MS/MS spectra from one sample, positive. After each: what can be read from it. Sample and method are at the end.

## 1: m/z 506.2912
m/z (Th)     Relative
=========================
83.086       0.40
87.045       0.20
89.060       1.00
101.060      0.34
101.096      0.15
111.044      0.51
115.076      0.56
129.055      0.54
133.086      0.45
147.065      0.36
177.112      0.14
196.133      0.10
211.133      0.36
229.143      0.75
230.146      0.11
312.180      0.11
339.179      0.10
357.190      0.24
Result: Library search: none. Formula: undetermined. Low-mass fragments fit 115.076 C6H11O2+, 111.044 C6H7O2+, 101.096 C6H13O+, 101.060 C5H9O2+, 89.060 C4H9O2+, 87.045 C4H7O2+, 83.086 C6H11+. tR 278 s.

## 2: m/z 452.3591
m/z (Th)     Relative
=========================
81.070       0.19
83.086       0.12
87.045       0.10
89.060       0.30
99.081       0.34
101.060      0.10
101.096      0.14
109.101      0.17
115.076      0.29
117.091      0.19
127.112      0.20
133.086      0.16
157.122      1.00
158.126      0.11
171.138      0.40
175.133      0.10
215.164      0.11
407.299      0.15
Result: Ion formula probably C23H50NO7+. (p = 0.59). tR 274 s.
Peak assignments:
  m/z 407.299 C21H43O7+ (loss of C2H7N)
  m/z 215.164 C12H23O3+
  m/z 175.133 C9H19O3+
  m/z 171.138 C10H19O2+
  m/z 157.122 C9H17O2+
  m/z 127.112 C8H15O+
  m/z 117.091 C6H13O2+
  m/z 115.076 C6H11O2+
  m/z 109.101 C8H13+
  m/z 101.096 C6H13O+
  m/z 101.060 C5H9O2+
  m/z 99.081 C6H11O+
  m/z 89.060 C4H9O2+
  m/z 87.045 C4H7O2+
  m/z 83.086 C6H11+
  m/z 81.070 C6H9+

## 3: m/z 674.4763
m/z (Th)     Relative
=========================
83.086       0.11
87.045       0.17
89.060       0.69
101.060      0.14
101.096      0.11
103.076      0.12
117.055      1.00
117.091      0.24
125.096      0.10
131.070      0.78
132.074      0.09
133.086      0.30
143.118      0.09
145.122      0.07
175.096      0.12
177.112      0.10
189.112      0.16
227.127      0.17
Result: Ion formula probably C36H69NO8P+. This spectrum alone may not be enough to confirm it. (p = 0.57). tR 275 s.
Peak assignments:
  m/z 227.127 C12H19O4+
  m/z 189.112 C9H17O4+
  m/z 175.096 C8H15O4+
  m/z 145.122 C8H17O2+
  m/z 131.070 C6H11O3+
  m/z 125.096 C8H13O+
  m/z 117.091 C6H13O2+
  m/z 117.055 C5H9O3+
  m/z 103.076 C5H11O2+
  m/z 101.096 C6H13O+
  m/z 101.060 C5H9O2+
  m/z 87.045 C4H7O2+
  m/z 83.086 C6H11+

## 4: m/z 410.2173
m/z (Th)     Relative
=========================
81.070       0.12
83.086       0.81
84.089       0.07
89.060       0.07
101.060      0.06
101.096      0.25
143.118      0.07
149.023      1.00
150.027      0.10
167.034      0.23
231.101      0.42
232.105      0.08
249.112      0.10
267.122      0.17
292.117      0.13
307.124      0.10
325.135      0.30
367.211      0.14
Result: Likely metal adduct ion. (p = 0.52). tR 277 s.

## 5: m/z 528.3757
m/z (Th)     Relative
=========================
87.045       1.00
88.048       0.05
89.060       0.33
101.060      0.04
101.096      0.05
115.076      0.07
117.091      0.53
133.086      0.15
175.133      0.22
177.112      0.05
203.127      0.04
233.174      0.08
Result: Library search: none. Candidate ion formulas, none certain: C25H54NO10+ 0.11. Low-mass fragments fit 117.091 C6H13O2+, 115.076 C6H11O2+, 101.096 C6H13O+, 89.060 C4H9O2+, 87.045 C4H7O2+. tR 276 s.

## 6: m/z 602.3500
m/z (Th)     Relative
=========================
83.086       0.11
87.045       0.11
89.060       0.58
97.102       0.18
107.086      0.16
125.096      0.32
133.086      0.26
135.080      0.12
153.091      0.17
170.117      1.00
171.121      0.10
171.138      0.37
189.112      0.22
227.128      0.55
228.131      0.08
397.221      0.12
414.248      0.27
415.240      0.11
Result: Ion formula probably C30H52NO11+. (p = 0.67). tR 276 s.
Peak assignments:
  m/z 414.248 C21H36NO7+
  m/z 397.221 C21H33O7+
  m/z 227.128 C12H19O4+
  m/z 189.112 C9H17O4+
  m/z 171.138 C10H19O2+
  m/z 170.117 C9H16NO2+
  m/z 153.091 C9H13O2+
  m/z 135.080 C9H11O+
  m/z 125.096 C8H13O+
  m/z 107.086 C8H11+
  m/z 97.102 C7H13+
  m/z 89.060 C4H9O2+
  m/z 87.045 C4H7O2+
  m/z 83.086 C6H11+

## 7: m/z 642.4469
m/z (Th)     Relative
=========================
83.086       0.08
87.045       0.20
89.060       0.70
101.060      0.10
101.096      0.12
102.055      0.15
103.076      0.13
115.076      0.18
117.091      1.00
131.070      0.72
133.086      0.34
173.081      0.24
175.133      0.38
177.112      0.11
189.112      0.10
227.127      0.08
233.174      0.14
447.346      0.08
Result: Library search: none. Candidate ion formulas, none certain: C35H65NO7P+ 0.23. Low-mass fragments fit 117.091 C6H13O2+, 115.076 C6H11O2+, 103.076 C5H11O2+, 102.055 C4H8NO2+, 101.096 C6H13O+, 101.060 C5H9O2+, 89.060 C4H9O2+, 87.045 C4H7O2+, 83.086 C6H11+. tR 274 s.

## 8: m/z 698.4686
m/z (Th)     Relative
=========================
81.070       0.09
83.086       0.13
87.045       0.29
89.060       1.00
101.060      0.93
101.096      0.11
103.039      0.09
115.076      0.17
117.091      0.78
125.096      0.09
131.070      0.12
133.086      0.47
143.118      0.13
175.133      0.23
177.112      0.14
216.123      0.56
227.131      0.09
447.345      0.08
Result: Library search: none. Formula: undetermined. Low-mass fragments fit 117.091 C6H13O2+, 115.076 C6H11O2+, 103.039 C4H7O3+, 101.096 C6H13O+, 101.060 C5H9O2+, 89.060 C4H9O2+, 87.045 C4H7O2+, 83.086 C6H11+, 81.070 C6H9+. tR 278 s.

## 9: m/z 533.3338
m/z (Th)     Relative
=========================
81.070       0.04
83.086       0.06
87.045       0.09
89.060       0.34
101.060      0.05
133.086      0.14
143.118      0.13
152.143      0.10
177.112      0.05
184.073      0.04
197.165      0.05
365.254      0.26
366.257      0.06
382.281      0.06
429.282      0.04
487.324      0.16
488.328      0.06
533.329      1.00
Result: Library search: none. Formula: undetermined. Low-mass fragments fit 152.143 C10H18N+, 101.060 C5H9O2+, 89.060 C4H9O2+, 87.045 C4H7O2+, 83.086 C6H11+, 81.070 C6H9+. tR 278 s.

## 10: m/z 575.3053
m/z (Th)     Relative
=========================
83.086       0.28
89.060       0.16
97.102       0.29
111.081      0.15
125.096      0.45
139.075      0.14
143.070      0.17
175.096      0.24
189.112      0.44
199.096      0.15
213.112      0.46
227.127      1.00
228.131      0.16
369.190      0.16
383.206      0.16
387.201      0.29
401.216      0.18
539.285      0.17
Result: Ion formula probably C28H47O12+. tR 275 s.
Peak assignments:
  m/z 539.285 C28H43O10+ (loss of 2 H2O)
  m/z 401.216 C20H33O8+
  m/z 387.201 C19H31O8+
  m/z 383.206 C20H31O7+
  m/z 369.190 C19H29O7+
  m/z 227.127 C12H19O4+
  m/z 213.112 C11H17O4+
  m/z 199.096 C10H15O4+
  m/z 189.112 C9H17O4+
  m/z 175.096 C8H15O4+
  m/z 143.070 C7H11O3+
  m/z 139.075 C8H11O2+
  m/z 125.096 C8H13O+
  m/z 111.081 C7H11O+
  m/z 97.102 C7H13+
  m/z 89.060 C4H9O2+
  m/z 83.086 C6H11+

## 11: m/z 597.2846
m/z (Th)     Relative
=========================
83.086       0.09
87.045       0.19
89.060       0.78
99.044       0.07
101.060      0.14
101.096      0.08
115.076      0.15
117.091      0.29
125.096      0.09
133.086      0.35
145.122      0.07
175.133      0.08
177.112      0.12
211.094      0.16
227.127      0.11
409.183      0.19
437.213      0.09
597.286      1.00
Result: Ion formula probably C28H46NaO12+. tR 277 s.
Peak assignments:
  m/z 597.286 C28H46NaO12+ precursor
  m/z 437.213 C21H34NaO8+
  m/z 409.183 C19H30NaO8+
  m/z 227.127 C12H19O4+
  m/z 211.094 C9H16NaO4+
  m/z 175.133 C9H19O3+
  m/z 145.122 C8H17O2+
  m/z 125.096 C8H13O+
  m/z 117.091 C6H13O2+
  m/z 115.076 C6H11O2+
  m/z 101.096 C6H13O+
  m/z 101.060 C5H9O2+
  m/z 99.044 C5H7O2+
  m/z 89.060 C4H9O2+
  m/z 87.045 C4H7O2+
  m/z 83.086 C6H11+

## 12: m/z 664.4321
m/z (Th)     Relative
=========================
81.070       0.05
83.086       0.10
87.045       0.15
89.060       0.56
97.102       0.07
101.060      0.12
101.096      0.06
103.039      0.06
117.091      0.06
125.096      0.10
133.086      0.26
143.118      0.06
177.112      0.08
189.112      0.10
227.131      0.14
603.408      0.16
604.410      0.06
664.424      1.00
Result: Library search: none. Formula: undetermined. Low-mass fragments fit 125.096 C8H13O+, 117.091 C6H13O2+, 103.039 C4H7O3+, 101.096 C6H13O+, 101.060 C5H9O2+, 97.102 C7H13+, 89.060 C4H9O2+, 87.045 C4H7O2+, 83.086 C6H11+, 81.070 C6H9+. tR 275 s.

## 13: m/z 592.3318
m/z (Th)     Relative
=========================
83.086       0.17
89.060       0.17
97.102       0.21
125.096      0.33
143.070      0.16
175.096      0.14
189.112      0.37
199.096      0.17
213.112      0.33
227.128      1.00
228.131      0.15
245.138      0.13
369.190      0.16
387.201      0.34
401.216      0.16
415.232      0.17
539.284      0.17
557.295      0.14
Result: Ion formula probably C28H50NO12+. tR 276 s.
Peak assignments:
  m/z 557.295 C28H45O11+ (loss of H2O + NH3)
  m/z 539.284 C28H43O10+ (loss of 2 H2O + NH3)
  m/z 415.232 C21H35O8+
  m/z 401.216 C20H33O8+
  m/z 387.201 C19H31O8+
  m/z 369.190 C19H29O7+
  m/z 245.138 C12H21O5+
  m/z 227.128 C12H19O4+
  m/z 213.112 C11H17O4+
  m/z 199.096 C10H15O4+
  m/z 189.112 C9H17O4+
  m/z 175.096 C8H15O4+
  m/z 143.070 C7H11O3+
  m/z 125.096 C8H13O+
  m/z 97.102 C7H13+
  m/z 89.060 C4H9O2+
  m/z 83.086 C6H11+

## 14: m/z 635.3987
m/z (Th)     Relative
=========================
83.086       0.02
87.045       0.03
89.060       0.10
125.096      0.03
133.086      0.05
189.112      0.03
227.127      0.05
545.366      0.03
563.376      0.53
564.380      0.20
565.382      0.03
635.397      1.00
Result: Ion formula probably C30H60NaO12+. This ion alone may not settle the call. (p = 0.62). tR 275 s.
Peak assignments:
  m/z 635.397 C30H60NaO12+ precursor
  m/z 563.376 C27H56NaO10+ (loss of C3H4O2)
  m/z 545.366 C27H54NaO9+ (loss of C3H6O3)
  m/z 227.127 C12H19O4+
  m/z 189.112 C9H17O4+
  m/z 125.096 C8H13O+
  m/z 89.060 C4H9O2+
  m/z 87.045 C4H7O2+
  m/z 83.086 C6H11+

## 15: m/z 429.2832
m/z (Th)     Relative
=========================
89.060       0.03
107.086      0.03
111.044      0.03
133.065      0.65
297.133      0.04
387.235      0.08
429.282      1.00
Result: C21H42NaO7+; most likely C21H42O7 as [M+Na]+. No structure assigned. This ion alone may not settle the call. (p = 0.79). tR 277 s.
Peak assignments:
  m/z 429.282 C21H42NaO7+ precursor
  m/z 387.235 C18H36NaO7+ (loss of C3H6)
  m/z 133.065 C9H9O+
  m/z 111.044 C6H7O2+
  m/z 107.086 C8H11+
  m/z 89.060 C4H9O2+

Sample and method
Listed for the study as a whole: Homo sapiens, environmental samples
MS platform: Orbitrap (Q-Exactive)
Study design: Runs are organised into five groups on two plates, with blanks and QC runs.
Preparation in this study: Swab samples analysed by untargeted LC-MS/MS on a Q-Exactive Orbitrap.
Material: swab
MassIVE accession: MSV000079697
